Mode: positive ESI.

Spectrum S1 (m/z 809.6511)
{749.625, 100} C46H86O5P+ loss of CH4N2O
{750.578, 61} C44H81NO6P+ loss of C3H9N
{184.082, 44}
{625.588, 12}
{791.708, 9}
{626.597, 8}
Result: Tentatively the lipid SM 42:4;O2 (C47H89N2O6P, [M+H]+). This scan alone may not settle the call. Retention 21.1 min.

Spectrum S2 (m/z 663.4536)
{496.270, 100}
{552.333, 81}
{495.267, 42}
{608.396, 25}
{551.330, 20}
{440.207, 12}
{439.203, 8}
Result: Likely Tris(2,4-di-tert-butylphenyl)phosphate, CC(C)(C)c1ccc(OP(=O)(Oc2ccc(C(C)(C)C)cc2C(C)(C)C)Oc2ccc(C(C)(C)C)cc2C(C)(C)C)c(C(C)(C)C)c1 (C42H63O4P, [M+H]+). Retention 21.1 min.

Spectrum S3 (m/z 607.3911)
{495.267, 100} C30H40O4P+
{551.330, 27} C34H48O4P+ loss of C4H8
{439.204, 24} C26H32O4P+
Result: Ion C38H56O4P+, likely [M+H]+ of C38H55O4P; structure open. Class: Organic phosphoric acids and derivatives. Retention 21.2 min.
Candidates for C38H55O4P [M+H]+, with the chance of each: CC(C)(C)c1ccc(OP(=O)(Oc2ccc(C(C)(C)C)cc2C(C)(C)C)Oc2ccc(C(C)(C)C)cc2C(C)(C)C)cc1 (in silico) 0.16 | (2-tert-butylphenyl) bis(2,4-ditert-butylphenyl) phosphate, CC(C)(C)c1ccc(OP(=O)(Oc2ccccc2C(C)(C)C)Oc2ccc(C(C)(C)C)cc2C(C)(C)C)c(C(C)(C)C)c1 0.04 | something else 0.80

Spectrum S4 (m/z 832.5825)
{649.518, 100}
{146.982, 38} C2H5NaO4P+
{773.511, 16} C43H75NaO8P+ loss of C3H9N
{627.536, 15} C41H71O4+
{341.306, 7} C21H41O3+
{832.584, 5} precursor
{489.239, 4} C25H39NaO6P+
Result: Tentatively the lipid PC 38:4 (C46H84NO8P, [M+Na]+). Retention 20.8 min.

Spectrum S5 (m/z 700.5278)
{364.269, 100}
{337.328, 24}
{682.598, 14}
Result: Tentative composition C39H75NO7P+. Retention 20.5 min.

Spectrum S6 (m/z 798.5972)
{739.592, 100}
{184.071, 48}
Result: Tentative composition C45H85NO8P+. This scan alone may not settle the call. Retention 20.5 min.

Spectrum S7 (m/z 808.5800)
{625.517, 100}
{749.510, 65} C41H75NaO8P+ loss of C3H9N
{146.982, 55} C2H5NaO4P+
{808.585, 40} precursor
{603.535, 30}
{184.074, 12}
Result: Tentative composition C44H84NNaO8P+. Retention 21.1 min.

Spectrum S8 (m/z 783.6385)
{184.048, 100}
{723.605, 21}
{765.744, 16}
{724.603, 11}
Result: Tentative composition C45H88N2O6P+. This scan alone may not settle the call. Retention 20.7 min.

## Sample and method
Instrument: LTQ Velos ETD
Run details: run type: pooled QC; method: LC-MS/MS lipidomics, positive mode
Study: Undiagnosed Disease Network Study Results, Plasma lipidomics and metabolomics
